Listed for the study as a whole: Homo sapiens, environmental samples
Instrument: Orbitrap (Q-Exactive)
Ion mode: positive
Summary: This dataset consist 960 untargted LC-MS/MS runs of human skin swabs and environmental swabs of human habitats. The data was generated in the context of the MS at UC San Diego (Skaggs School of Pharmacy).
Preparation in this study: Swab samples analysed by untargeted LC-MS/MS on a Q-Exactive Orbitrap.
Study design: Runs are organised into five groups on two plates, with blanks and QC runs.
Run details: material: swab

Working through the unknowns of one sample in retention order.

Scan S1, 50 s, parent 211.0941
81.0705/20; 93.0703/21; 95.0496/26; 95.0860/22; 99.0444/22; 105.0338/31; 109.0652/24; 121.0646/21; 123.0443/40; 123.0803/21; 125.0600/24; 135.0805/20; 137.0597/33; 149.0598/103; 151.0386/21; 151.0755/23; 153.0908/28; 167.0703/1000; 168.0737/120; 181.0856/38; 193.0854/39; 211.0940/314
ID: Ion formula probably C9H16NaO4+. This scan alone may not settle the call.

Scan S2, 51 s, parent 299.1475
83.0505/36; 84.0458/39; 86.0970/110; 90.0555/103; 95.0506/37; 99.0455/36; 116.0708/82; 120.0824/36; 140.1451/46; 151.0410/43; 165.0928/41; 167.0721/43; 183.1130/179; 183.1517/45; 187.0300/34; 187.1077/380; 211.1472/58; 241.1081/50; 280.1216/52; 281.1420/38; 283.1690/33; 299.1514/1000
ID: By mass alone: 116.0708 C5H10NO2+, 90.0555 C3H8NO2+, 86.0970 C5H12N+. Possible markers: 86.0970 (leucine or isoleucine immonium).

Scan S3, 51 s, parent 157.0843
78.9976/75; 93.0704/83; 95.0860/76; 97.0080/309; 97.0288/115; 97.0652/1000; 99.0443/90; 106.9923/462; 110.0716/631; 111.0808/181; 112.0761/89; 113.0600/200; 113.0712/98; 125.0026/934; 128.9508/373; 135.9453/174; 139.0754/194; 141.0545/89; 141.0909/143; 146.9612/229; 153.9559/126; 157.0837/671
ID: Ion formula probably C6H14NaO3+. This spectrum alone may not be enough to confirm it.

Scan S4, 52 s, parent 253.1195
86.0978/18; 95.0504/19; 97.0652/89 C6H9O+; 99.0453/17; 109.0662/20; 110.0716/36; 113.9653/18; 120.0809/224 C8H10N+; 121.0398/179 C6H5N2O+; 139.0501/327 C6H7N2O2+; 140.0539/25; 162.0934/19; 166.0862/287 C9H12NO2+; 167.0900/36; 177.0663/43 C9H9N2O2+; 193.0835/22; 207.1128/76 C11H15N2O2+; 217.1006/18; 235.0743/50; 235.1074/448 C12H15N2O3+; 236.1103/77; 253.1192/1000 C12H17N2O4+ precursor
ID: Ion C12H17N2O4+, likely [M+H]+ of C12H16N2O4; structure open.

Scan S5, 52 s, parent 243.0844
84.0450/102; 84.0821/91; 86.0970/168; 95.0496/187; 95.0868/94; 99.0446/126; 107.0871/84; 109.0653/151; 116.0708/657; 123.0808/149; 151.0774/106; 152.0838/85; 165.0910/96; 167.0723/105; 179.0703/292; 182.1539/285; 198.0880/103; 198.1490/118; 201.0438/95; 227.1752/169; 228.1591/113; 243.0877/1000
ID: By mass alone: 99.0446 C5H7O2+, 84.0450 C4H6NO+. Possible markers: 84.0450 (glutamate or glutamine fragment).

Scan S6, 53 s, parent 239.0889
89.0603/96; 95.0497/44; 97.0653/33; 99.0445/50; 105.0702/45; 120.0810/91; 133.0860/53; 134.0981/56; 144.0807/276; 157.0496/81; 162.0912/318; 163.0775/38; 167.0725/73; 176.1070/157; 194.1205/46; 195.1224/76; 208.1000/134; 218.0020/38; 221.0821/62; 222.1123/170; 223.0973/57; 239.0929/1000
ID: By mass alone: 144.0807 C10H10N+, 133.0860 C6H13O3+, 120.0810 C8H10N+, 99.0445 C5H7O2+, 97.0653 C6H9O+, 95.0497 C6H7O+, 89.0603 C4H9O2+. Possible markers: 133.0860 (polyethylene glycol unit), 120.0810 (phenylalanine immonium), 89.0603 (polyethylene glycol unit).

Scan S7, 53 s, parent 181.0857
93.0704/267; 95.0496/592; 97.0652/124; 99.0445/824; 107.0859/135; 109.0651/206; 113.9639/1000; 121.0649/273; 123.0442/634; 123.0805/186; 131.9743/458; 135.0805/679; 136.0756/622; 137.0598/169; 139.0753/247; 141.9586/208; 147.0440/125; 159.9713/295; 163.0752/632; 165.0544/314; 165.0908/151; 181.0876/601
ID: Precursor loses H2O to 163.0752, C2H2O to 139.0753, CH2O2 to 135.0805, C2H4O2 to 121.0649. By mass alone: 135.0805 C9H11O+, 123.0805 C8H11O+, 123.0442 C7H7O2+, 121.0649 C8H9O+, 109.0651 C7H9O+, 107.0859 C8H11+, 99.0445 C5H7O2+, 97.0652 C6H9O+, 95.0496 C6H7O+, 93.0704 C7H9+.

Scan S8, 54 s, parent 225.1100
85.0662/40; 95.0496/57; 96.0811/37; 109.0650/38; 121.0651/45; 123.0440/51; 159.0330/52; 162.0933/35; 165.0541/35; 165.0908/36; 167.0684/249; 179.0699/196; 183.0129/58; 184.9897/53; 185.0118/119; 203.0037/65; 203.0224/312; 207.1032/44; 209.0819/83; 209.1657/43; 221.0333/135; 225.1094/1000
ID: Ion formula probably C10H18NaO4+. This scan alone may not settle the call.

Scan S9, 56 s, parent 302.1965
81.0704/54 C6H9+; 84.0813/37; 86.0969/27; 102.0917/1000 C5H12NO+; 103.0950/61; 123.1170/270 C9H15+; 124.1203/30; 128.1070/37; 159.1127/21; 302.1958/693 C15H28NO5+ precursor
ID: [M+H]+ of C15H27NO5; best candidate, uncertain: CC1(C)CC(OC(=O)CCC(=O)O)CC(C)(C)N1CCO.
Possible structures for C15H27NO5 [M+H]+ (probability): CC1(C)CC(OC(=O)CCC(=O)O)CC(C)(C)N1CCO (0.66) | CC1(C)CC(O)CC(C)(C)N1CCOC(=O)CCC(=O)O (0.05) | CCON1C(C)(C)CC(OC(=O)CCC(=O)O)CC1(C)C (0.04) | CC(O)N1C(C)(C)CC(OC(=O)CCC(=O)O)CC1(C)C (0.03) | other (0.22)

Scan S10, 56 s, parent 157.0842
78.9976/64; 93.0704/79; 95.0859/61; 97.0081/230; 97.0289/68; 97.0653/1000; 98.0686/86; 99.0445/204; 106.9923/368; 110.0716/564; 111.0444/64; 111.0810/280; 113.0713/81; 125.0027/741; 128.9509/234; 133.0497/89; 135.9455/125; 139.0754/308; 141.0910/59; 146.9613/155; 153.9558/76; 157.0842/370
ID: Ion formula probably C6H14NaO3+. This spectrum alone may not be enough to confirm it.

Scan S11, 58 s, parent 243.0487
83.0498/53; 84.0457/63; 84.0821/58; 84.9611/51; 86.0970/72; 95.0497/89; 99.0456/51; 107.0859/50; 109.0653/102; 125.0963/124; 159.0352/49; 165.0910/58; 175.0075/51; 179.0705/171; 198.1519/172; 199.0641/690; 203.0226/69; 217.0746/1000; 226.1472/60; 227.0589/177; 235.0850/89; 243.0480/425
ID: By mass alone: 109.0653 C7H9O+, 95.0497 C6H7O+, 83.0498 C5H7O+.

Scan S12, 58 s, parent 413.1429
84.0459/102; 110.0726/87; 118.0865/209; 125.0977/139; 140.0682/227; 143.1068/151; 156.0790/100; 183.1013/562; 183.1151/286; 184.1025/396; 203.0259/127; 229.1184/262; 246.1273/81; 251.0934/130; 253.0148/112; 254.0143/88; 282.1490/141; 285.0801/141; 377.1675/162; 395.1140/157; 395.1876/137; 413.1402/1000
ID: The ion is C17H26NaO10+. This scan alone may not settle the call.

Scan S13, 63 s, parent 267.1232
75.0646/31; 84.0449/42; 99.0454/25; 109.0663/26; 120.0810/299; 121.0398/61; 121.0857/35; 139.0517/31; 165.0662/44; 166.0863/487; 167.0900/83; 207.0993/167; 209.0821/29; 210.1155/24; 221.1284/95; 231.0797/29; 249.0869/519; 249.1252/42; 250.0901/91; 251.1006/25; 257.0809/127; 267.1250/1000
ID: By mass alone: 120.0810 C8H10N+, 84.0449 C4H6NO+. Possible markers: 120.0810 (phenylalanine immonium).

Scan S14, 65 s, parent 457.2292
84.0450/218 C4H6NO+; 86.0979/55; 116.0721/98; 118.0865/397 C5H12NO2+; 119.0907/39; 138.0930/41; 140.0682/106; 146.0602/71 C9H8NO+; 155.1199/46; 183.1128/1000 C9H15N2O2+; 184.1162/113; 188.0704/366 C11H10NO2+; 189.0770/43 C9H9N4O+; 205.0972/147 C11H13N2O2+; 211.1109/65; 229.0968/59 C13H13N2O2+; 229.1182/993 C10H17N2O4+; 229.1581/73 C16H21O+; 230.1221/151
ID: Ion formula probably C20H33N4O8+. Likely class: Carboxylic acids and derivatives.

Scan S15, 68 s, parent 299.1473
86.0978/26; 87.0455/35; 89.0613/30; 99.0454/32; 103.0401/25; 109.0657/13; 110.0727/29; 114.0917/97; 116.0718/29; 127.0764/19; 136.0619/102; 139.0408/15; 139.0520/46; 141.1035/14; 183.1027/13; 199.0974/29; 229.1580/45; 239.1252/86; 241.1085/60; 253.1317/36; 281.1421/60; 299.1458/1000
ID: Precursor loses C2H4O2 to 239.1252. By mass alone: 136.0619 C5H6N5+, 114.0917 C6H12NO+. Possible markers: 136.0619 (protonated adenine).

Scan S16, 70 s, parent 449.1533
84.0449/102 C4H6NO+; 123.0444/118 C7H7O2+; 130.0500/407 C5H8NO3+; 139.0407/97; 146.0600/108 C9H8NO+; 147.0461/68; 147.0763/700 C5H11N2O3+; 148.0818/49; 151.0389/355 C8H7O3+; 163.0411/51; 165.0568/58; 181.0521/78; 188.0706/745 C11H10NO2+; 189.0737/72; 193.0521/46; 205.0970/243 C11H13N2O2+; 206.1030/42; 247.1111/44 C18H15O+; 285.0797/37; 303.0535/48; 303.0860/1000 C16H15O6+; 304.0894/223
ID: Ion C21H25N2O9+, likely [M+H]+ of C21H24N2O9; structure open.
Possible structures for C21H24N2O9 [M+H]+ (probability): NC(=O)CCC(NCc1c(O)cc(O)c2c1OC(c1ccc(O)c(O)c1)C(O)C2)C(=O)O (in silico) (0.15) | other (0.85)

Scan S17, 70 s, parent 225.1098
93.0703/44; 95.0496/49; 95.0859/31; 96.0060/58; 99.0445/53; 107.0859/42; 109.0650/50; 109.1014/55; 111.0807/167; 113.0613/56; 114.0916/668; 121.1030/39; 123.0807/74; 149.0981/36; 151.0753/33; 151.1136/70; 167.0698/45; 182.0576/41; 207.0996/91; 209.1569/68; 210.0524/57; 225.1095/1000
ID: Ion formula probably C10H18NaO4+.

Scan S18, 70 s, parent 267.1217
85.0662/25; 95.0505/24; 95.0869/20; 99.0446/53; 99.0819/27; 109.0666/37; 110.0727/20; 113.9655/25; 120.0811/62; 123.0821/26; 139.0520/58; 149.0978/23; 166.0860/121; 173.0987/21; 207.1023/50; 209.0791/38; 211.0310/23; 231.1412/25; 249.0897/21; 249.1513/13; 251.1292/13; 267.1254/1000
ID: By mass alone: 120.0811 C8H10N+, 99.0446 C5H7O2+. Possible markers: 120.0811 (phenylalanine immonium).

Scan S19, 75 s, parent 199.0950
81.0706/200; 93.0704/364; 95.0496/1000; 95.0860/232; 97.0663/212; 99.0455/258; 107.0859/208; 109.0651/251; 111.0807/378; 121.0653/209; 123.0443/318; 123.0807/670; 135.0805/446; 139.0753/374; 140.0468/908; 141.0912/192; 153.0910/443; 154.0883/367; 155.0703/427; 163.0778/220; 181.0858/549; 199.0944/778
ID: By mass alone: 141.0912 C8H13O2+, 135.0805 C9H11O+, 123.0807 C8H11O+, 123.0443 C7H7O2+, 121.0653 C8H9O+, 111.0807 C7H11O+, 109.0651 C7H9O+, 107.0859 C8H11+, 95.0860 C7H11+, 95.0496 C6H7O+.

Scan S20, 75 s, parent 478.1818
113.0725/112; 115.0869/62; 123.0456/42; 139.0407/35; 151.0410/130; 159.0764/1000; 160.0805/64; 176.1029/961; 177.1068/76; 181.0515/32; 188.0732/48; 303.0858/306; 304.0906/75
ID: By mass alone: 159.0764 C6H11N2O3+, 115.0869 C5H11N2O+.

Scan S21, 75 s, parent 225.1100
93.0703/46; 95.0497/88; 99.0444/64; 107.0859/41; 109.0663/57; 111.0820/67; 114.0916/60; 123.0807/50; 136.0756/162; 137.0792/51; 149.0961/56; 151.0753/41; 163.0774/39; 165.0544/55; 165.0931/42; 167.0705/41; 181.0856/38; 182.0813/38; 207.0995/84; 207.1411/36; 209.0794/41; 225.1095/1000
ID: Ion formula probably C10H18NaO4+. This scan alone may not settle the call.

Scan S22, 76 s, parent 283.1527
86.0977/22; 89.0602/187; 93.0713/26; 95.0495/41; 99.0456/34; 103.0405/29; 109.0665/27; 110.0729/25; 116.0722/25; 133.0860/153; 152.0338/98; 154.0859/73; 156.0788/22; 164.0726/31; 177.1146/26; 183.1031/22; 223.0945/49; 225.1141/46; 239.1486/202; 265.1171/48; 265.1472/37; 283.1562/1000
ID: By mass alone: 133.0860 C6H13O3+, 95.0495 C6H7O+, 89.0602 C4H9O2+. Possible markers: 133.0860 (polyethylene glycol unit), 89.0602 (polyethylene glycol unit).
